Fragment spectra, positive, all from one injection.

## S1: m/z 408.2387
(107.086, 4) (108.081, 4)[C7H10N+] (113.060, 4)[C6H9O2+] (117.055, 4) (118.065, 6)[C8H8N+] (120.081, 100)[C8H10N+] (123.081, 4)[C8H11O+] (127.039, 4)[C6H7O3+] (131.070, 45)[C6H11O3+] (134.096, 23)[C9H12N+] (146.096, 58)[C10H12N+] (151.075, 4) (164.107, 91)[C10H14NO+] (179.070, 4)[C10H11O3+] (183.102, 4)[C10H15O3+] (193.085, 3) (203.070, 10)[C12H11O3+] (211.097, 4) (220.133, 7)[C13H18NO2+] (235.097, 8)[C13H15O4+] (250.144, 22)[C14H20NO3+] (271.118, 3) (281.102, 5)[C14H17O6+] (295.117, 5)[C15H19O6+] (344.185, 4) (345.154, 9) (348.180, 5)[C19H26NO5+] (408.238, 96)[precursor]
Annotation: Best ion formula, uncertain: C22H34NO6+. (p = 0.54). Elutes at 182 s.

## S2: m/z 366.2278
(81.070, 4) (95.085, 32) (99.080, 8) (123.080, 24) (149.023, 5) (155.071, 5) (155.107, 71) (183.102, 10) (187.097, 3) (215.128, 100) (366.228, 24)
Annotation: Ranked ion formulas (unconfirmed): C20H32NO5+ (score 0.90, explains 91%). If C20H32NO5+: fragments: 215.128 C11H19O4+, 183.102 C10H15O3+, 155.107 C9H15O2+, 155.071 C8H11O3+, 149.023 C8H5O3+, 123.080 C8H11O+, 99.080 C6H11O+, 95.085 C7H11+. Elutes at 189 s.

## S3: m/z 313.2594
(86.097, 5)[C5H12N+] (89.071, 8)[C3H9N2O+] (120.081, 3) (127.039, 4) (134.096, 17)[C9H12N+] (180.138, 3) (192.138, 6) (206.118, 3) (253.107, 2) (268.202, 100)[C14H26N3O2+] (313.259, 34)[precursor]
Annotation: Tentatively CN(C)C(=O)NCC1(C)CC(NC(=O)N(C)C)CC(C)(C)C1 (C16H32N4O2, [M+H]+). (p = 0.58). Elutes at 193 s.
Ranked candidates for C16H32N4O2 [M+H]+: CN(C)C(=O)NCC1(C)CC(NC(=O)N(C)C)CC(C)(C)C1 (58%); not listed (42%)

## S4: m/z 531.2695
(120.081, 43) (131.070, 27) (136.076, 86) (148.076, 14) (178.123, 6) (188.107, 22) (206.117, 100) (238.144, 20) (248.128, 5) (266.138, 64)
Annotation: The ion at 266.138 would be the monomer if this is a proton-bound dimer. Ranked ion formulas (unconfirmed): C28H39N2O8+ (score 0.58, explains 100%). If C28H39N2O8+: assigned ions: 266.138 C14H20NO4+, 248.128 C14H18NO3+, 238.144 C13H20NO3+, 206.117 C12H16NO2+, 188.107 C12H14NO+, 178.123 C11H16NO+, 148.076 C9H10NO+, 136.076 C8H10NO+, 131.070 C6H11O3+, 120.081 C8H10N+. Elutes at 187 s.

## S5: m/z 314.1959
(89.071, 5) (110.060, 9)[C6H8NO+] (134.096, 5)[C9H12N+] (135.099, 3) (137.133, 3) (163.112, 4) (194.154, 100)[C12H20NO+] (204.138, 30)[C13H18NO+] (222.149, 50)[C13H20NO2+] (254.175, 19)[C14H24NO3+] (268.202, 11) (269.205, 64) (282.170, 88)[C15H24NO4+]
Annotation: Best ion formula, uncertain: C16H28NO5+. (p = 0.68). Elutes at 193 s.
Ranked candidates for C16H27NO5 [M+H]+: COC(=O)CCC(C)(COC(C)=O)C1=NC(C(C)(C)C)CO1 (11%); not listed (89%)

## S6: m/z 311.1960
(120.081, 37)[C8H10N+] (131.070, 24)[C6H11O3+] (136.076, 75)[C8H10NO+] (148.076, 12)[C9H10NO+] (178.123, 6)[C11H16NO+] (188.107, 19) (206.118, 100)[C12H16NO2+] (238.144, 19)[C13H20NO3+] (248.128, 5)[C14H18NO3+] (266.138, 60)[C14H20NO4+]
Annotation: Best ion formula, uncertain: C16H27N2O4+. Another ion of the same compound would help confirm this. (p = 0.84). Elutes at 189 s.

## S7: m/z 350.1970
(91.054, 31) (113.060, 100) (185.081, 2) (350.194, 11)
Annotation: Ranked ion formulas (unconfirmed): C19H28NO5+ (score 0.72, explains 96%). If C19H28NO5+: main product ions: 113.060 C6H9O2+, 91.054 C7H7+. Elutes at 194 s.

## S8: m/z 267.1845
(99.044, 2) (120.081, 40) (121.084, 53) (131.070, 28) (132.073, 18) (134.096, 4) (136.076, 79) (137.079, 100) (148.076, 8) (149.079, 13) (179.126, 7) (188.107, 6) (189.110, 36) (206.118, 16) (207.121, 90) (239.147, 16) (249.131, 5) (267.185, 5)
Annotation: Low-mass fragments fit 120.081 C8H10N+. Commonly read as 120.081 (phenylalanine immonium), though other structures fit. Elutes at 190 s.

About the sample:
Organism: Homo sapiens
MS platform: Q Exactive
Study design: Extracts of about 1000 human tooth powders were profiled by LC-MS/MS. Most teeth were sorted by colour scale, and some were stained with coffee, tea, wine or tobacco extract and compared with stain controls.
Clinical group: no disease reported
Material: tooth powder
Extract: methanol-water (1:1)
Method: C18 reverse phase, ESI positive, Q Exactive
Title: phase2 1000 teeth
Repository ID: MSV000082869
